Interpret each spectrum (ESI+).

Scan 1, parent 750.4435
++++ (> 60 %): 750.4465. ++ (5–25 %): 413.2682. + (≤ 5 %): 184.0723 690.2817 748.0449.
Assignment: [M+Na]+ of C44H61N3O6; best candidate, uncertain: CC(C)(C)c1cc(Cn2c(=O)n(Cc3cc(C(C)(C)C)c(O)c(C(C)(C)C)c3)c(=O)n(Cc3cc(C(C)(C)C)c(O)c(C(C)(C)C)c3)c2=O)ccc1O. Likely class: Benzene and substituted derivatives. Another ion of the same compound would help confirm this. Elutes at 257 s.

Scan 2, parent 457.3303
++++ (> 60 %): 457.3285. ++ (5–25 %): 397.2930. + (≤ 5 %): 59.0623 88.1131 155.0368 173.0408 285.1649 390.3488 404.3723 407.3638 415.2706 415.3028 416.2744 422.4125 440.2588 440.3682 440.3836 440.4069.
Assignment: Best ion formula, uncertain: C27H46NaO4+. Another ion of the same compound would help confirm this. Elutes at 271 s.

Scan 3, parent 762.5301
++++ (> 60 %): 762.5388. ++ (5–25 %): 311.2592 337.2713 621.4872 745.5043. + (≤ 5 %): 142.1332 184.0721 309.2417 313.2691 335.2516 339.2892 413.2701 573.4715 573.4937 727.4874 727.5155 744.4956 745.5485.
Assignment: Losses from the precursor: NH3 to 745.5043. Fragments with one fitting formula: 142.1332 C7H16N3+. Elutes at 275 s.

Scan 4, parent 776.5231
++++ (> 60 %): 184.0730 [C5H15NO4P+] 758.5710. ++ (5–25 %): 156.1098 635.5066 [C42H67O4+] 735.2629.
Assignment: Best ion formula, uncertain: C44H75NO8P+. Likely class: Glycerophospholipids. Elutes at 285 s.

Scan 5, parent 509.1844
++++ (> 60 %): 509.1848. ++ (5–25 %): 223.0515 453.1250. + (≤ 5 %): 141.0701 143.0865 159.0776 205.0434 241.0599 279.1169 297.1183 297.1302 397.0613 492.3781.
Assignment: Likely metal adduct ion. Elutes at 286 s.

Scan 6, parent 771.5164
++++ (> 60 %): 337.2733 [C21H37O3+]. +++ (25–60 %): 339.2900 [C21H39O3+]. ++ (5–25 %): 335.2596 [C21H35O3+] 588.4666 [C37H65O3P+•] 599.5032 [C39H67O4+] 711.5195 712.4669 753.5133. + (≤ 5 %): 363.2938 643.3142 754.5840 768.9858.
Assignment: Ion C42H76O10P+, likely [M+H]+ of C42H75O10P; structure open. Elutes at 287 s.

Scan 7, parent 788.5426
++++ (> 60 %): 337.2736 788.5349. +++ (25–60 %): 339.2889 771.5197. ++ (5–25 %): 335.2587 599.5051 647.5019 753.5008. + (≤ 5 %): 184.0739 728.4920.
Assignment: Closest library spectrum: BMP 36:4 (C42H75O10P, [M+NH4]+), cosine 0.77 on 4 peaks; too weak to name it. Elutes at 287 s.

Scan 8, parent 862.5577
++++ (> 60 %): 363.2901 [C23H39O3+] 385.2728 862.5560 [C48H81NO10P+ precursor]. +++ (25–60 %): 845.5353 [C48H78O10P+]. ++ (5–25 %): 361.2749 [C23H37O3+] 387.2895 [C25H39O3+] 827.5283. + (≤ 5 %): 673.5187.
Assignment: Best ion formula, uncertain: C48H81NO10P+. Elutes at 290 s.

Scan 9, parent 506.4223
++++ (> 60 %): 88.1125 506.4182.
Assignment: Ranked ion formulas (unconfirmed): C31H56NO4+ (50% of fragment height). Fragments with one fitting formula: 88.1125 C5H14N+. Elutes at 294 s.

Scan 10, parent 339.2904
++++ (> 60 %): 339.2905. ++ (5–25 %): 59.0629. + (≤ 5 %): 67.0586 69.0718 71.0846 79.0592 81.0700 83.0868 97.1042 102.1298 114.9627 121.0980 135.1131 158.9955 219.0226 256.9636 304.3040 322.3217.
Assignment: Best ion formula, uncertain: C21H39O3+. Elutes at 306 s.

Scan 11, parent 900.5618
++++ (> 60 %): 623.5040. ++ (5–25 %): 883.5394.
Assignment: Ion C47H83NO13P+, likely [M+NH4]+ of C47H79O13P; structure open. Likely class: Glycerophospholipids. Elutes at 310 s.

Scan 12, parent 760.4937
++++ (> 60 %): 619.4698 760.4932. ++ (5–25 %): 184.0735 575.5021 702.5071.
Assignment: Best ion formula, uncertain: C43H71NO8P+. Elutes at 312 s.

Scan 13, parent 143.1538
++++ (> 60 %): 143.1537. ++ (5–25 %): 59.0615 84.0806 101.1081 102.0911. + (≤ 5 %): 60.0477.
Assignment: Ion C8H19N2+, likely [M+H]+ of C8H18N2; structure open. Elutes at 316 s.

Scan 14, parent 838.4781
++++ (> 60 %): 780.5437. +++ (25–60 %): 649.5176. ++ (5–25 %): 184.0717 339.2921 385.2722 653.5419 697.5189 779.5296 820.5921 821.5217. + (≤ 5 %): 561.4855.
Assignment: Best ion formula, uncertain: C48H69KN3O7+. Another ion of the same compound would help confirm this. Elutes at 318 s.

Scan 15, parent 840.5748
++++ (> 60 %): 840.5626. +++ (25–60 %): 339.2867 387.2915. ++ (5–25 %): 365.3038 [C23H41O3+] 782.5630 805.5279 823.5433 [C46H80O10P+]. + (≤ 5 %): 184.0739 [C5H15NO4P+] 361.2754 [C23H37O3+] 389.3035 [C25H41O3+] 563.4992 651.5454 [C40H76O4P+] 657.3969 699.5546 [C44H75O6+] 781.4156 781.4462 787.5441 [C43H80O10P+] 805.5642.
Assignment: Composition C46H83NO10P+; not identified further. Likely class: Glycerophospholipids. Elutes at 318 s.

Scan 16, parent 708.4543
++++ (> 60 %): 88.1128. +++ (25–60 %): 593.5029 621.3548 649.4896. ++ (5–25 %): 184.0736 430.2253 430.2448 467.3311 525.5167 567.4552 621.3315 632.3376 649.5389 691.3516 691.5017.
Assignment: Ranked ion formulas (unconfirmed): C37H68NNaO8P+ (68% of fragment height). Fragments with one fitting formula: 88.1128 C5H14N+. Elutes at 322 s.

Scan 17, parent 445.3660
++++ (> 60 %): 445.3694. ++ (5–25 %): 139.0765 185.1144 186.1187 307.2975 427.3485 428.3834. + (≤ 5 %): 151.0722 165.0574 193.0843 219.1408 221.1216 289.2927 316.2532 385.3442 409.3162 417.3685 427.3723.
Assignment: Best ion formula, uncertain: C29H49O3+. The call may need more than this one scan. Elutes at 329 s.

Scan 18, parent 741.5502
++++ (> 60 %): 741.5496 [C39H79N2NaO7P+ precursor]. ++ (5–25 %): 552.5104 558.4855 682.4807 [C36H70NNaO7P+]. + (≤ 5 %): 184.0718 551.4969 571.4752 572.4697 598.4807 600.5012 [C38H66NO4+] 724.5245 [C39H76NNaO7P+] 730.5416 730.5683.
Assignment: Ion C39H79N2NaO7P+, likely [M+Na]+ of C39H79N2O7P; structure open. Likely class: Sphingolipids. A better scan would help confirm this. Elutes at 337 s.

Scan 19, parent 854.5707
++++ (> 60 %): 854.5704 [C43H85NO13P+ precursor]. ++ (5–25 %): 184.0728 [C5H15NO4P+] 577.5200 [C37H69O4+]. + (≤ 5 %): 837.5431 [C43H82O13P+].
Assignment: Best ion formula, uncertain: C43H85NO13P+. Elutes at 338 s.

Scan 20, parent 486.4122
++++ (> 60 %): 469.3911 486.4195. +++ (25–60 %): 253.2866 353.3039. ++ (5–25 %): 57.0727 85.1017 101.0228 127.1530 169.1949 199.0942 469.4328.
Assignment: Fragments with one fitting formula: 169.1949 C12H25+, 101.0228 C4H5O3+, 85.1017 C6H13+. Elutes at 347 s.

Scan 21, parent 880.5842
++++ (> 60 %): 880.5864 [C45H87NO13P+ precursor]. ++ (5–25 %): 184.0736 [C5H15NO4P+] 603.5358 [C39H71O4+]. + (≤ 5 %): 863.5662 [C45H84O13P+] 877.7689.
Assignment: Best ion formula, uncertain: C45H87NO13P+. Likely class: Glycerophospholipids. Elutes at 351 s.

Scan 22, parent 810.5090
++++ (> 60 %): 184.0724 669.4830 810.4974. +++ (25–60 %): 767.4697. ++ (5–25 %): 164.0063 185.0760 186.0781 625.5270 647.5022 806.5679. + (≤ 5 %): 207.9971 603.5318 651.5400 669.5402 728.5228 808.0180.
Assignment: Best ion formula, uncertain: C45H74NNaO8P+. Elutes at 357 s.

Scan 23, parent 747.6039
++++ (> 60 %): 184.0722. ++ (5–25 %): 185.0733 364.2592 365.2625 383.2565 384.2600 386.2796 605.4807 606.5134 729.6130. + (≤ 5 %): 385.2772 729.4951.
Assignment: Ranked ion formulas (unconfirmed): C41H84N2O7P+ (87% of fragment height). Elutes at 375 s.

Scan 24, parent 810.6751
++++ (> 60 %): 184.0732 [C5H15NO4P+]. +++ (25–60 %): 185.0762 186.0780. ++ (5–25 %): 125.0002 [C2H6O4P+] 808.0066.
Assignment: Best ion formula, uncertain: C48H93NO6P+. Elutes at 382 s.

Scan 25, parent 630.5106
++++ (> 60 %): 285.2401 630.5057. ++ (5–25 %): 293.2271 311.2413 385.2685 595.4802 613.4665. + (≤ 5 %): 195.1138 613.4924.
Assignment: Composition C39H68NO5+; not identified further. A better scan would help confirm this. Elutes at 411 s.

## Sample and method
Organism: Mus musculus
Material: tibialis anterior skeletal muscle
Method: positive mode
Health: muscular dystrophy model
Genotype: mdx/mTR mutant
Project: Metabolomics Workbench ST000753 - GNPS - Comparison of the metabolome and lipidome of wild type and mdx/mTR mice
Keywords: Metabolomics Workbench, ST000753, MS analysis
